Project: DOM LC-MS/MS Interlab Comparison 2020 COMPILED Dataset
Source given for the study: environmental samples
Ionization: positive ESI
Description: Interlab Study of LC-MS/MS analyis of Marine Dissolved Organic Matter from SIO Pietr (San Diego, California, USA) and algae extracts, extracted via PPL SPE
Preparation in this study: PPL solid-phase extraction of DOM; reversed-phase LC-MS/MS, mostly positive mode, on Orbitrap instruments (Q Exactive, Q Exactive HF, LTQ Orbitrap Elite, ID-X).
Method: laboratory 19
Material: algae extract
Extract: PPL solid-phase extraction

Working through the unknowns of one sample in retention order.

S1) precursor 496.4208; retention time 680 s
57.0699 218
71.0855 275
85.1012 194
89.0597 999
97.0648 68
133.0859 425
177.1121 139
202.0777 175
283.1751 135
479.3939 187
[M+NH4]+ of C26H54O7; a weak lead is 3,6,9,12,15,18-Hexaoxadotriacontan-1-ol, CCCCCCCCCCCCCCOCCOCCOCCOCCOCCOCCO or something close to it. Class: Organooxygen compounds.
Possible structures for C26H54O7 [M+NH4]+ (probability): 3,6,9,12,15,18-Hexaoxadotriacontan-1-ol, CCCCCCCCCCCCCCOCCOCCOCCOCCOCCOCCO, p=56% | other, p=44%
Peaks: 57.0699: C4H9+ | 71.0855: C5H11+ | 85.1012: C6H13+ | 97.0648: C6H9O+ | 283.1751: C12H27O7+ | 479.3939: C26H55O7+

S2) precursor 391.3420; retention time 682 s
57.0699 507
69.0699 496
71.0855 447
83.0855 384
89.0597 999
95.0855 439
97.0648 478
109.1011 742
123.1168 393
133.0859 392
Likely formula C22H46O5 ([M+H]+, ion C22H47O5+).
Possible structures for C22H46O5 [M+H]+ (probability): 2-[2-[2-(2-tetradecoxyethoxy)ethoxy]ethoxy]ethanol, CCCCCCCCCCCCCCOCCOCCOCCOCCO, p=37% | other, p=63%
Peaks: 57.0699: C4H9+ | 69.0699: C5H9+ | 71.0855: C5H11+ | 83.0855: C6H11+ | 95.0855: C7H11+ | 97.0648: C6H9O+ | 109.1011: C8H13+

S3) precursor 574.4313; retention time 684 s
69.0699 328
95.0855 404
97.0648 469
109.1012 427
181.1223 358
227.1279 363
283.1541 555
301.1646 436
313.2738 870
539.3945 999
Ion formula probably C31H60NO8+.
Peaks: 69.0699: C5H9+ | 95.0855: C7H11+ | 97.0648: C6H9O+ | 109.1012: C8H13+ | 181.1223: C11H17O2+ | 227.1279: C12H19O4+ | 283.1541: C15H23O5+ | 301.1646: C15H25O6+ | 313.2738: C19H37O3+ | 539.3945: C31H55O7+

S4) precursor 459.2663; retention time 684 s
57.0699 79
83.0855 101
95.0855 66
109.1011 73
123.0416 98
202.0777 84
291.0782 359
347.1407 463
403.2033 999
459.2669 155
Mass differences fit C4H8 to 403.2033. Low-mass fragments fit 109.1011 C8H13+, 95.0855 C7H11+, 83.0855 C6H11+, 57.0699 C4H9+.

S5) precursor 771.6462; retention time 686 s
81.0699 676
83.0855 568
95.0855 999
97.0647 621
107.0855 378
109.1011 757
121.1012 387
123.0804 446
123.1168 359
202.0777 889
Low-mass fragments fit 109.1011 C8H13+, 107.0855 C8H11+, 97.0647 C6H9O+, 95.0855 C7H11+, 83.0855 C6H11+, 81.0699 C6H9+.

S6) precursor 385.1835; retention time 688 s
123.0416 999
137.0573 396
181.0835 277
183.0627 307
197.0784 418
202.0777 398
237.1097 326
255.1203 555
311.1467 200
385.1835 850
Ion formula probably C17H30NaO8+.
Peaks: 123.0416: C5H8NaO2+ | 137.0573: C6H10NaO2+ | 181.0835: C8H14NaO3+ | 183.0627: C7H12NaO4+ | 197.0784: C8H14NaO4+ | 237.1097: C11H18NaO4+ | 255.1203: C11H20NaO5+ | 311.1467: C14H24NaO6+ | 385.1835: C17H30NaO8+ precursor

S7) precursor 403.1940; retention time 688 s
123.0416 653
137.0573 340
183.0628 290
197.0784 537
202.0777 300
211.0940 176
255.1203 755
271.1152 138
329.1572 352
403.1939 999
Ion formula probably C17H32NaO9+.
Peaks: 123.0416: C5H8NaO2+ | 137.0573: C6H10NaO2+ | 183.0628: C7H12NaO4+ | 197.0784: C8H14NaO4+ | 211.0940: C9H16NaO4+ | 255.1203: C11H20NaO5+ | 271.1152: C11H20NaO6+ | 329.1572: C14H26NaO7+ | 403.1939: C17H32NaO9+ precursor

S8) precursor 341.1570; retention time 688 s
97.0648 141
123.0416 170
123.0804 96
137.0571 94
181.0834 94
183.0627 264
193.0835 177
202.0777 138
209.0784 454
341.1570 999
Likely formula C15H26O7 ([M+Na]+, ion C15H26NaO7+). A better scan would help confirm this.
Peaks: 97.0648: C6H9O+ | 123.0416: C5H8NaO2+ | 137.0571: C6H10NaO2+ | 181.0834: C8H14NaO3+ | 183.0627: C7H12NaO4+ | 193.0835: C9H14NaO3+ | 209.0784: C9H14NaO4+ | 341.1570: C15H26NaO7+ precursor

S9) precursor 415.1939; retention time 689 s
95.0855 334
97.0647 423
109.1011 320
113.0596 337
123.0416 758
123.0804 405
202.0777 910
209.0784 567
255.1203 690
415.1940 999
Likely formula C18H32O9 ([M+Na]+, ion C18H32NaO9+).
Peaks: 95.0855: C7H11+ | 97.0647: C6H9O+ | 109.1011: C8H13+ | 113.0596: C6H9O2+ | 123.0416: C5H8NaO2+ | 209.0784: C9H14NaO4+ | 255.1203: C11H20NaO5+ | 415.1940: C18H32NaO9+ precursor

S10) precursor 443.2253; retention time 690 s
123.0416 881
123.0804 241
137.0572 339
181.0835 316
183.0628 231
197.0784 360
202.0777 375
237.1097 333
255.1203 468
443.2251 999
Likely formula C20H36O9 ([M+Na]+, ion C20H36NaO9+).
Peaks: 123.0416: C5H8NaO2+ | 137.0572: C6H10NaO2+ | 181.0835: C8H14NaO3+ | 183.0628: C7H12NaO4+ | 197.0784: C8H14NaO4+ | 237.1097: C11H18NaO4+ | 255.1203: C11H20NaO5+ | 443.2251: C20H36NaO9+ precursor

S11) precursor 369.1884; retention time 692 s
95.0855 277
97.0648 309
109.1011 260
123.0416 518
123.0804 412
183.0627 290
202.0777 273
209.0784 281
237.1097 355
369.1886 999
Likely formula C17H30O7 ([M+Na]+, ion C17H30NaO7+).
Peaks: 95.0855: C7H11+ | 97.0648: C6H9O+ | 109.1011: C8H13+ | 123.0416: C5H8NaO2+ | 183.0627: C7H12NaO4+ | 209.0784: C9H14NaO4+ | 237.1097: C11H18NaO4+ | 369.1886: C17H30NaO7+ precursor

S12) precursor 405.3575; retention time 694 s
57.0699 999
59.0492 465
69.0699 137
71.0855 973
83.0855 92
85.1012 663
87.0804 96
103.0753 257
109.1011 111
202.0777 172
Ion formula probably C23H49O5+.
Peaks: 57.0699: C4H9+ | 59.0492: C3H7O+ | 69.0699: C5H9+ | 71.0855: C5H11+ | 83.0855: C6H11+ | 85.1012: C6H13+ | 87.0804: C5H11O+ | 103.0753: C5H11O2+ | 109.1011: C8H13+

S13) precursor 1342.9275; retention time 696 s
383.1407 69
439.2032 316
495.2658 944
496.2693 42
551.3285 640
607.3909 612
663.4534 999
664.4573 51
Composition C84H130NO8P2+; not identified further. Another ion of the same compound would help confirm this. Some main peaks are unassigned, so the spectrum may be mixed.

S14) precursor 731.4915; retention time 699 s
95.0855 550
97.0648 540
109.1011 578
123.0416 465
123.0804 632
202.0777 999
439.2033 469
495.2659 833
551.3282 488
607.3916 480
Low-mass fragments fit 109.1011 C8H13+, 97.0648 C6H9O+, 95.0855 C7H11+.

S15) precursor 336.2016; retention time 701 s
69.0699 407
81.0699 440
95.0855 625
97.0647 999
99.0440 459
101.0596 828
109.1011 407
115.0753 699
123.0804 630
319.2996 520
Likely formula C15H26O7 ([M+NH4]+, ion C15H30NO7+).
Peaks: 69.0699: C5H9+ | 81.0699: C6H9+ | 95.0855: C7H11+ | 97.0647: C6H9O+ | 99.0440: C5H7O2+ | 101.0596: C5H9O2+ | 109.1011: C8H13+ | 115.0753: C6H11O2+

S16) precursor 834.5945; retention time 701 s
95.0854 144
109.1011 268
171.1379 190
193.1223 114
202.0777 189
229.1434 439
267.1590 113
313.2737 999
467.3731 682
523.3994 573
Likely formula C44H80O13 ([M+NH4]+, ion C44H84NO13+).
Peaks: 95.0854: C7H11+ | 109.1011: C8H13+ | 171.1379: C10H19O2+ | 193.1223: C12H17O2+ | 229.1434: C12H21O4+ | 267.1590: C15H23O4+ | 313.2737: C19H37O3+ | 467.3731: C28H51O5+ | 523.3994: C31H55O6+

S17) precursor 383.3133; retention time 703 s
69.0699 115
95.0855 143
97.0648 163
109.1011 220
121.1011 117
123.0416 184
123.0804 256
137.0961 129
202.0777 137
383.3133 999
Likely formula C21H44O4 ([M+Na]+, ion C21H44NaO4+). Another ion of the same compound would help confirm this.
Peaks: 69.0699: C5H9+ | 95.0855: C7H11+ | 97.0648: C6H9O+ | 109.1011: C8H13+ | 383.3133: C21H44NaO4+ precursor

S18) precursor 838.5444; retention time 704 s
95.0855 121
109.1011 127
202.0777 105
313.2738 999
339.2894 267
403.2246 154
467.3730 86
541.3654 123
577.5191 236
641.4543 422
Low-mass fragments fit 109.1011 C8H13+, 95.0855 C7H11+.

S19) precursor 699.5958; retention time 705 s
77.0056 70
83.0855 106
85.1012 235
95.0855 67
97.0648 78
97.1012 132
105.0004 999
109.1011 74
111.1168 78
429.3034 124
Ion formula probably C42H83O5S+.
Possible structures for C42H82O5S [M+H]+ (probability): octadecyl 3-(3-octadecoxy-3-oxopropyl)sulfinylpropanoate, CCCCCCCCCCCCCCCCCCOC(=O)CCS(=O)CCC(=O)OCCCCCCCCCCCCCCCCCC, p=23% | CC(C)CCCCCCCCCCCCCCCOC(=O)CC[S+]([O-])CCC(=O)OCCCCCCCCCCCCCCCC(C)C (in silico), p=3% | other, p=74%
Peaks: 77.0056: C2H5OS+ | 83.0855: C6H11+ | 85.1012: C6H13+ | 95.0855: C7H11+ | 97.0648: C6H9O+ | 97.1012: C7H13+ | 105.0004: C3H5O2S+ | 109.1011: C8H13+ | 111.1168: C8H15+ | 429.3034: C24H45O4S+

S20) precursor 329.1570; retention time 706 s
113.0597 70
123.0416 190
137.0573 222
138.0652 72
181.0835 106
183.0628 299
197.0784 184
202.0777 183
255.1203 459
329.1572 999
Likely formula C14H26O7 ([M+Na]+, ion C14H26NaO7+).
Peaks: 113.0597: C6H9O2+ | 123.0416: C5H8NaO2+ | 137.0573: C6H10NaO2+ | 181.0835: C8H14NaO3+ | 183.0628: C7H12NaO4+ | 197.0784: C8H14NaO4+ | 255.1203: C11H20NaO5+ | 329.1572: C14H26NaO7+ precursor

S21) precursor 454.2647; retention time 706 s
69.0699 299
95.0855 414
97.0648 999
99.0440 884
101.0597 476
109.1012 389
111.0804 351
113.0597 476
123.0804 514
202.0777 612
Likely formula C20H36O10 ([M+NH4]+, ion C20H40NO10+).
Peaks: 69.0699: C5H9+ | 95.0855: C7H11+ | 97.0648: C6H9O+ | 99.0440: C5H7O2+ | 101.0597: C5H9O2+ | 109.1012: C8H13+ | 111.0804: C7H11O+ | 113.0597: C6H9O2+

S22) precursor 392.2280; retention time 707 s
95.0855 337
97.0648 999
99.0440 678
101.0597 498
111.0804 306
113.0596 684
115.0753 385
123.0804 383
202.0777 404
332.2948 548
Ion formula probably C18H34NO8+.
Peaks: 95.0855: C7H11+ | 97.0648: C6H9O+ | 99.0440: C5H7O2+ | 101.0597: C5H9O2+ | 111.0804: C7H11O+ | 113.0596: C6H9O2+ | 115.0753: C6H11O2+

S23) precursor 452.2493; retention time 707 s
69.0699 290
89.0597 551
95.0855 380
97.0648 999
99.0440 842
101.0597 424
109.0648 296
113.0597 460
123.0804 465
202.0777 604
Ion formula probably C20H38NO10+. Another ion of the same compound would help confirm this.
Peaks: 69.0699: C5H9+ | 89.0597: C4H9O2+ | 95.0855: C7H11+ | 97.0648: C6H9O+ | 99.0440: C5H7O2+ | 101.0597: C5H9O2+ | 109.0648: C7H9O+ | 113.0597: C6H9O2+

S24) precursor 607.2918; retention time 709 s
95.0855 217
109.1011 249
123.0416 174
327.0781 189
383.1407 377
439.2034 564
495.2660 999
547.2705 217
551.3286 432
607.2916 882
Mass differences fit C2H4O2 to 547.2705. Low-mass fragments fit 109.1011 C8H13+, 95.0855 C7H11+.

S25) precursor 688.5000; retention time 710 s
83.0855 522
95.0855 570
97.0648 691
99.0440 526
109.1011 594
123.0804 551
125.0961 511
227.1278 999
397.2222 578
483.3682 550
Ion formula probably C37H70NO10+.
Peaks: 83.0855: C6H11+ | 95.0855: C7H11+ | 97.0648: C6H9O+ | 99.0440: C5H7O2+ | 109.1011: C8H13+ | 227.1278: C12H19O4+ | 483.3682: C28H51O6+

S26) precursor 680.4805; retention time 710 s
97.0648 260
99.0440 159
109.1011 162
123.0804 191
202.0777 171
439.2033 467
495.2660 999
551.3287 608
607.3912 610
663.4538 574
[M+NH4]+ of C42H63O4P; a weak lead is Tris(2,4-di-tert-butylphenyl)phosphate, CC(C)(C)c1ccc(OP(=O)(Oc2ccc(C(C)(C)C)cc2C(C)(C)C)Oc2ccc(C(C)(C)C)cc2C(C)(C)C)c(C(C)(C)C)c1 or something close to it. Class: Organic phosphoric acids and derivatives.
Possible structures for C42H63O4P [M+NH4]+ (probability): Tris(2,4-di-tert-butylphenyl)phosphate, CC(C)(C)c1ccc(OP(=O)(Oc2ccc(C(C)(C)C)cc2C(C)(C)C)Oc2ccc(C(C)(C)C)cc2C(C)(C)C)c(C(C)(C)C)c1, p=42% | other, p=58%
Peaks: 97.0648: C6H9O+ | 109.1011: C8H13+ | 439.2033: C26H32O4P+ | 495.2660: C30H40O4P+ | 551.3287: C34H48O4P+ | 607.3912: C38H56O4P+ | 663.4538: C42H64O4P+

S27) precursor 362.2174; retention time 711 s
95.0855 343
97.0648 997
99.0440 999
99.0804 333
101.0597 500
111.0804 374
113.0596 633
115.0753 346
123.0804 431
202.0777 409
Likely formula C17H28O7 ([M+NH4]+, ion C17H32NO7+).
Peaks: 95.0855: C7H11+ | 97.0648: C6H9O+ | 99.0440: C5H7O2+ | 99.0804: C6H11O+ | 101.0597: C5H9O2+ | 111.0804: C7H11O+ | 113.0596: C6H9O2+ | 115.0753: C6H11O2+

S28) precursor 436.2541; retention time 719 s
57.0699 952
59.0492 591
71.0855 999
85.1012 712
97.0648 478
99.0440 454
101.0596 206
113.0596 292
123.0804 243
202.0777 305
Likely formula C20H34O9 ([M+NH4]+, ion C20H38NO9+).
Peaks: 57.0699: C4H9+ | 59.0492: C3H7O+ | 71.0855: C5H11+ | 85.1012: C6H13+ | 97.0648: C6H9O+ | 99.0440: C5H7O2+ | 101.0596: C5H9O2+ | 113.0596: C6H9O2+

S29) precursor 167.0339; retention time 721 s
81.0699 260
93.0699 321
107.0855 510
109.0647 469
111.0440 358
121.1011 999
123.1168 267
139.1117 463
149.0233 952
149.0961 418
Likely formula C8H6O4 ([M+H]+, ion C8H7O4+). Some main peaks are unassigned, so the spectrum may be mixed.

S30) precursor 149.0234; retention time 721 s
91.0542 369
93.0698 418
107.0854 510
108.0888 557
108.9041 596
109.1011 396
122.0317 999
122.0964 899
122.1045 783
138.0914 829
Unknown.
